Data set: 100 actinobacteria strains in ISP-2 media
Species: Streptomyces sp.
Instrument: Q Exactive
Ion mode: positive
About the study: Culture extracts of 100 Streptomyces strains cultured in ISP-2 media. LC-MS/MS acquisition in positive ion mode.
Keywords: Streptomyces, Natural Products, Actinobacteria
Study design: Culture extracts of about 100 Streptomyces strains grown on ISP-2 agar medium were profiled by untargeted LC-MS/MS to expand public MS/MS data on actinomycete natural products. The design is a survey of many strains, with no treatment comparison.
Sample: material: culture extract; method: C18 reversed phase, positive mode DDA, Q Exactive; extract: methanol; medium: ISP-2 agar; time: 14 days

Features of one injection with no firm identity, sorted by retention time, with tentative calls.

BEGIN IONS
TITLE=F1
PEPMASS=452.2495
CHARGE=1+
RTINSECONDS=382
101.060 34 C5H9O2+
109.065 19 C7H9O+
109.102 15 C8H13+
111.081 66 C7H11O+
113.060 100 C6H9O2+
114.063 14
115.076 33 C6H11O2+
118.987 13
121.101 16 C9H13+
123.042 20
123.081 80
125.060 36 C7H9O2+
127.076 14 C7H11O2+
131.070 25 C6H11O3+
131.863 10
137.058 12
137.096 12 C9H13O+
139.076 15 C8H11O2+
141.091 30 C8H13O2+
142.099 13
173.852 13
209.078 22
210.986 15
250.051 13
323.147 12
380.712 12
END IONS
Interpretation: Tentative composition C20H38NO10+.

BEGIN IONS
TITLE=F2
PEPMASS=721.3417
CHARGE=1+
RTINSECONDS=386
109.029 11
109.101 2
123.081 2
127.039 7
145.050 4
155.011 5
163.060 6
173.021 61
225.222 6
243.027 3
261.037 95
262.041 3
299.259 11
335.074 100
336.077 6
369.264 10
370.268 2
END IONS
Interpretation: Fragments with one fitting formula: 127.039 C6H7O3+, 109.029 C6H5O2+. Formula candidates: C35H54NaO14+ (score 0.11, explains 98%). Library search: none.

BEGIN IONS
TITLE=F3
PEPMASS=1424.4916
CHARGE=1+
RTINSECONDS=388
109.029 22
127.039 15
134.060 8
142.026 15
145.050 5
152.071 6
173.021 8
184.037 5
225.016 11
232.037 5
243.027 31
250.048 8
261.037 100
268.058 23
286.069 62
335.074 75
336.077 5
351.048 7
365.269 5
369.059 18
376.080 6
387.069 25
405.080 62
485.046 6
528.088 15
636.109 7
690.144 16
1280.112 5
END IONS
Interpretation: Fragments with one fitting formula: 152.071 C8H10NO2+, 145.050 C6H9O4+, 127.039 C6H7O3+, 109.029 C6H5O2+. No formula scored well. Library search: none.

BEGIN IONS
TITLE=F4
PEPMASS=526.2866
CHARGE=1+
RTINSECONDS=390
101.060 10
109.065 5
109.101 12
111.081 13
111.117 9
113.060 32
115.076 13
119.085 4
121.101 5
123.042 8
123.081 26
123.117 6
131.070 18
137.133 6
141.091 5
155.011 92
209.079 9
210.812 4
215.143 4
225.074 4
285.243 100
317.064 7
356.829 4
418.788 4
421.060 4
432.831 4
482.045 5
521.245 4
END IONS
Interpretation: Fragments with one fitting formula: 137.133 C10H17+, 131.070 C6H11O3+, 123.117 C9H15+, 121.101 C9H13+, 115.076 C6H11O2+, 113.060 C6H9O2+, 111.117 C8H15+, 111.081 C7H11O+, 109.101 C8H13+, 109.065 C7H9O+, 101.060 C5H9O2+. No formula scored well. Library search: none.

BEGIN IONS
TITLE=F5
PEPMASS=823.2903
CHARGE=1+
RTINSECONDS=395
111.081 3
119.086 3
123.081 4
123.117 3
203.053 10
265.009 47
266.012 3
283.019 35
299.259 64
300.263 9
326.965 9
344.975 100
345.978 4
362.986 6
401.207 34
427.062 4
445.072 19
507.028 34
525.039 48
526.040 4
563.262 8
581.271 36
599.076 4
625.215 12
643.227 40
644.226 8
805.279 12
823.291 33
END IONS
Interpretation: Precursor loses H2O to 805.279, C6H12O6 to 643.227. No formula scored well. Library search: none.

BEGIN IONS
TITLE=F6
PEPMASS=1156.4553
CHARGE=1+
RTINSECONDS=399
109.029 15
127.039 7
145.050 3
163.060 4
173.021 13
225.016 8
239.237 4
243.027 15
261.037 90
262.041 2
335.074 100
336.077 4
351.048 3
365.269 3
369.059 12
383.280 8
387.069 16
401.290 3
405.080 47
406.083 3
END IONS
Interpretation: Fragments with one fitting formula: 127.039 C6H7O3+, 109.029 C6H5O2+. No formula scored well. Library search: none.

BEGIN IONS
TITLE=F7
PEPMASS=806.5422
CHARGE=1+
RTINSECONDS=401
100.076 10
107.086 8 C8H11+
111.080 10 C7H11O+
119.086 7 C9H11+
121.101 8 C9H13+
123.081 7
125.096 9 C8H13O+
133.101 7 C10H13+
135.117 8 C10H15+
137.096 8 C9H13O+
147.117 7 C11H15+
149.133 7 C11H17+
161.133 7 C12H17+
175.148 8 C13H19+
187.148 8 C14H19+
189.164 7 C14H21+
207.175 9 C14H23O+
225.185 13 C14H25O2+
248.201 9 C16H26NO+
266.212 69 C16H28NO2+
436.358 8 C30H46NO+
446.364 7 C28H48NO3+
454.369 32 C30H48NO2+
455.372 10
472.379 99 C30H50NO3+
473.382 13
490.390 100 C30H52NO4+
491.393 15
END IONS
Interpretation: Tentative composition C45H76NO11+.

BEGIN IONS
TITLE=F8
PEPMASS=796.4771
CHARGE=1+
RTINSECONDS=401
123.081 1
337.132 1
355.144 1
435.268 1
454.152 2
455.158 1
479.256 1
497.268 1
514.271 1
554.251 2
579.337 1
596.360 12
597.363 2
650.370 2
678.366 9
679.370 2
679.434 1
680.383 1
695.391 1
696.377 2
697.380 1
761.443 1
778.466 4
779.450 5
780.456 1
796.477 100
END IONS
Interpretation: Precursor loses NH3 to 779.450, H2O to 778.466. No formula scored well. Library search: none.

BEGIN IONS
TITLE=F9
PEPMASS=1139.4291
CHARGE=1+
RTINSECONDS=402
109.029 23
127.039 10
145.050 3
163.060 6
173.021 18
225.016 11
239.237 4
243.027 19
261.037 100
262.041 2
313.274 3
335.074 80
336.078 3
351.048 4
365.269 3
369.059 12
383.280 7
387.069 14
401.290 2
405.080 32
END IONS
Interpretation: Fragments with one fitting formula: 163.060 C6H11O5+, 127.039 C6H7O3+, 109.029 C6H5O2+. No formula scored well. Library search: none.

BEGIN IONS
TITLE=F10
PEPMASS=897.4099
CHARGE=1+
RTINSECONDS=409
109.029 6 C6H5O2+
127.039 4 C6H7O3+
155.011 3
163.060 4 C6H11O5+
173.021 35 C3H10O6P+
239.237 6 C16H31O+
261.037 56 C6H14O9P+
313.274 4 C19H37O3+
335.074 100 C9H20O11P+
336.077 5
383.280 8 C22H39O5+
END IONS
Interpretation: Tentative composition C37H70O22P+.
Ranked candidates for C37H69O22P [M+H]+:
LPIM2(16:0/0:0), CCCCCCCCCCCCCCCC(=O)OCC(O)COP(=O)(O)OC1C(OC2OC(CO)C(O)C(O)C2O)C(O)C(O)C(O)C1OC1OC(CO)C(O)C(O)C1O 0.37
none of these 0.63

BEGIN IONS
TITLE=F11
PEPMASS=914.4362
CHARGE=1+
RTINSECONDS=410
109.029 3
127.039 3
163.060 2
173.021 20 C3H10O6P+
239.237 5 C16H31O+
261.037 36 C6H14O9P+
313.274 3
335.074 100 C9H20O11P+
336.077 5
383.280 8 C22H39O5+
401.290 2
END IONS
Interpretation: Tentative composition C37H73NO22P+.
Ranked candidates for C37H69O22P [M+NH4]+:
LPIM2(16:0/0:0), CCCCCCCCCCCCCCCC(=O)OCC(O)COP(=O)(O)OC1C(OC2OC(CO)C(O)C(O)C2O)C(O)C(O)C(O)C1OC1OC(CO)C(O)C(O)C1O 0.19
none of these 0.81

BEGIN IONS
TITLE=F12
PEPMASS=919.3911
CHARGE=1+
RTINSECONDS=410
176.993 15 C3H7NaO5P+
203.053 8 C6H12NaO6+
265.009 6 C6H11NaO8P+
357.056 100
358.060 5
365.106 2
519.109 16 C15H29NaO16P+
603.336 15
604.339 2
757.339 55 C31H59NaO17P+
758.343 9
END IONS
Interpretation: Tentative composition C37H69NaO22P+. Class: Glycerophospholipids.
Ranked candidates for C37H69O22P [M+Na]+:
LPIM2(16:0/0:0), CCCCCCCCCCCCCCCC(=O)OCC(O)COP(=O)(O)OC1C(OC2OC(CO)C(O)C(O)C2O)C(O)C(O)C(O)C1OC1OC(CO)C(O)C(O)C1O 0.25
none of these 0.75

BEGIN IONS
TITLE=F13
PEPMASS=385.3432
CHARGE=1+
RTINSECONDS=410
113.060 2
121.101 2
123.042 4
123.081 4
129.102 85 C6H13N2O+
130.087 14 C6H12NO2+
130.106 4
137.058 3
144.102 28 C7H14NO2+
147.113 16 C6H15N2O2+
161.129 17 C7H17N2O2+
197.079 2
255.120 4
308.295 3
322.311 2
335.306 4 C21H39N2O+
349.322 3
353.317 3
367.333 4 C22H43N2O2+
368.317 8 C22H42NO3+
385.343 100 C22H45N2O3+ precursor
END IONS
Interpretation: [M+H]+ of C22H44N2O3; a weak lead is Lys-C16:0, CCCCCCCCCCCCCCCC(=O)NC(CCCCN)C(=O)O or something close to it. Class: Carboxylic acids and derivatives.
Ranked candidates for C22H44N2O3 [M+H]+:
Lys-C16:0, CCCCCCCCCCCCCCCC(=O)NC(CCCCN)C(=O)O 0.19
none of these 0.81

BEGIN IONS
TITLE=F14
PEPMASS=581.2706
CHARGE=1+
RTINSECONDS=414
176.993 10 C3H7NaO5P+
203.053 13 C6H12NaO6+
265.009 33 C6H11NaO8P+
283.019 82 C6H13NaO9P+
284.023 3
299.259 52 C18H35O3+
300.262 6
306.036 2
339.251 7 C18H36NaO4+
350.248 5
351.252 6 C19H36NaO4+
352.256 2
357.057 4
401.207 100 C18H35NaO6P+
402.210 13
419.218 15 C18H37NaO7P+
420.220 2
536.350 11
537.348 6
563.260 10 C24H45NaO11P+
581.271 70 C24H47NaO12P+ precursor
END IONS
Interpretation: Likely the lipid LPI 15:0 (C24H47O12P, [M+Na]+).

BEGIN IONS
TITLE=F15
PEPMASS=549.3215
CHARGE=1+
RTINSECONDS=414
107.086 10 C8H11+
109.065 9 C7H9O+
109.101 16 C8H13+
113.060 8 C6H9O2+
119.086 10 C9H11+
121.101 13 C9H13+
123.081 17
123.117 31 C9H15+
133.101 8 C10H13+
135.081 10 C9H11O+
145.065 9 C10H9O+
145.101 10 C11H13+
151.112 12 C10H15O+
163.076 10 C10H11O2+
175.076 14 C11H11O2+
177.055 34 C10H9O3+
193.159 15 C13H21O+
199.112 10 C14H15O+
201.128 14 C14H17O+
213.091 8 C14H13O2+
227.107 100 C15H15O2+
228.110 10
243.102 11 C15H15O3+
245.118 35 C15H17O3+
275.144 9 C20H19O+
277.123 26 C19H17O2+
287.201 12 C19H27O2+
303.138 10 C21H19O2+
END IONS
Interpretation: Likely formula C34H44O6 ([M+H]+, ion C34H45O6+).

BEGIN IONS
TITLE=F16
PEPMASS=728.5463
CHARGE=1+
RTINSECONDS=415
113.060 4
123.081 7
149.120 4
167.143 4
178.123 44 C11H16NO+
207.175 3
216.139 4
225.185 6 C14H25O2+
246.186 100 C16H24NO+
247.189 7
264.196 54 C16H26NO2+
265.199 6
299.258 4
468.348 8 C30H46NO3+
486.359 6 C30H48NO4+
498.396 3
508.379 15 C33H50NO3+
526.390 36 C33H52NO4+
527.393 6
544.400 36 C33H54NO5+
545.403 7
574.423 4
674.517 7 C44H68NO4+
692.526 43 C44H70NO5+
693.528 10
710.537 57 C44H72NO6+
711.539 20
728.547 72 C44H74NO7+ precursor
END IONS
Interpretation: Tentative composition C44H74NO7+.

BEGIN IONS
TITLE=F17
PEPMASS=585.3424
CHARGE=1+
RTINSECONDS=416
109.101 8 C8H13+
121.101 6 C9H13+
123.081 6
123.117 14 C9H15+
135.081 7 C9H11O+
149.096 5 C10H13O+
151.112 7 C10H15O+
163.076 6 C10H11O2+
167.143 13 C11H19O+
175.076 9 C11H11O2+
177.055 27 C10H9O3+
193.159 13 C13H21O+
201.128 13 C14H17O+
213.091 5 C14H13O2+
225.091 4 C15H13O2+
227.107 100 C15H15O2+
228.110 9
243.102 7 C15H15O3+
245.118 95 C15H17O3+
246.121 8
277.123 18 C19H17O2+
287.201 17 C19H27O2+
293.154 6 C20H21O2+
303.138 5 C21H19O2+
305.211 7 C19H29O3+
321.149 8 C21H21O3+
325.274 6 C20H37O3+
329.154 7
END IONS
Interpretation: Tentative composition C34H49O8+.

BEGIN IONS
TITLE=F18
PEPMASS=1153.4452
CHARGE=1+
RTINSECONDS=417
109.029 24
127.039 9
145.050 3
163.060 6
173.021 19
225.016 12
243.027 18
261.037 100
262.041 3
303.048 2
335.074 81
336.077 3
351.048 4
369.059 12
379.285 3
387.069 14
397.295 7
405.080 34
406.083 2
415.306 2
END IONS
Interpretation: Fragments with one fitting formula: 163.060 C6H11O5+, 127.039 C6H7O3+, 109.029 C6H5O2+. No formula scored well. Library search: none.

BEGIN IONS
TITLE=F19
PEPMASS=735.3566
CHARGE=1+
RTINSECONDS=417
109.029 11 C6H5O2+
109.101 4
123.081 3
123.117 3
127.039 6 C6H7O3+
145.050 3
155.011 3
163.060 8 C6H11O5+
173.021 60 C3H10O6P+
239.237 8 C16H31O+
243.027 3
261.038 87 C6H14O9P+
262.041 3
313.274 4 C19H37O3+
335.074 100 C9H20O11P+
336.078 5
383.280 8 C22H39O5+
579.536 8
580.540 5
593.552 11
594.555 7
END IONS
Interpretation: [M+H]+ of C31H59O17P; a weak lead is LPIM1(16:0/0:0), CCCCCCCCCCCCCCCC(=O)OCC(O)COP(=O)(O)OC1C(O)C(O)C(O)C(O)C1OC1OC(CO)C(O)C(O)C1O or something close to it.
Ranked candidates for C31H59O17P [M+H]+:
LPIM1(16:0/0:0), CCCCCCCCCCCCCCCC(=O)OCC(O)COP(=O)(O)OC1C(O)C(O)C(O)C(O)C1OC1OC(CO)C(O)C(O)C1O 0.52
none of these 0.48
